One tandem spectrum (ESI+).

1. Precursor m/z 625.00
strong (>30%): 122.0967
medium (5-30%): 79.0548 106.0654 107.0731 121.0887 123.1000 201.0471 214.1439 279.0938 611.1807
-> Likely inorganic or metal-containing ion. This scan alone may not settle the call. (p = 0.78). Retention 2.0 min.

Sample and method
Source given for the study: cover crops
Method: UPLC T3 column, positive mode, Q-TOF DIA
Material: root exudate
Setting: hydroponic
Dataset: CoverCrop RootExudates LCMS/MS DIA
MassIVE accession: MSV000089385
